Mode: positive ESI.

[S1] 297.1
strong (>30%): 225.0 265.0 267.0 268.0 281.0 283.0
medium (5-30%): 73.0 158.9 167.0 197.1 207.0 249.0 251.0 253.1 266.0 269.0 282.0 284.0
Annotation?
Likely metal adduct ion. This scan alone may not settle the call. (p = 0.59). RT 6.4 min.

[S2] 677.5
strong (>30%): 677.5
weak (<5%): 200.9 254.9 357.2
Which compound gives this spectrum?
Ion formula probably C38H70KO7+. This ion alone may not settle the call. RT 6.7 min.

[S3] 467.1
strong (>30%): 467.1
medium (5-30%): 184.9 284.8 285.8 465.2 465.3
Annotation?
Likely inorganic or metal-containing ion. This scan alone may not settle the call. (p = 0.67). RT 8.9 min.

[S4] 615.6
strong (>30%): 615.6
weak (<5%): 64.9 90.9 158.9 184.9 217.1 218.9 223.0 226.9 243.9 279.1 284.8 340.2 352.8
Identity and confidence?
Likely inorganic or metal-containing ion. This scan alone may not settle the call. (p = 0.75). RT 9.2 min.

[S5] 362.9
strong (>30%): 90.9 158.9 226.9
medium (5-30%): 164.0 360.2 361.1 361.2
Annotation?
Likely inorganic or metal-containing ion. This scan alone may not settle the call. (p = 0.65). RT 9.7 min.

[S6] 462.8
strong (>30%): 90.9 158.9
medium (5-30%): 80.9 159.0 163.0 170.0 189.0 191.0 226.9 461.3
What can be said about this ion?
Likely inorganic or metal-containing ion. This scan alone may not settle the call. (p = 0.52). RT 9.7 min.

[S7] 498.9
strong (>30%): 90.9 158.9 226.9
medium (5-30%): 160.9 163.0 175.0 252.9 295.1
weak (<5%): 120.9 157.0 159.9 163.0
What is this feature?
Likely inorganic or metal-containing ion. This scan alone may not settle the call. (p = 0.66). RT 9.9 min.

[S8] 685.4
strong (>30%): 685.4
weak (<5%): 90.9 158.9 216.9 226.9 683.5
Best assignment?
Ion formula C42H63NaO4P+; adduct and structure open. This ion alone may not settle the call. RT 10.1 min.

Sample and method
Sample origin: Cyanobacteria
Mass spectrometer: maXis
Study design: Cyanobacteria crude extracts and solid-phase extraction (SPE) fractions were analysed by LC-MS/MS for molecular networking. The runs include extracts, fractions, pooled QC and methanol blanks, with no designed comparison between conditions.
Method: C18 reversed phase, ESI, maXis Q-TOF
Dataset: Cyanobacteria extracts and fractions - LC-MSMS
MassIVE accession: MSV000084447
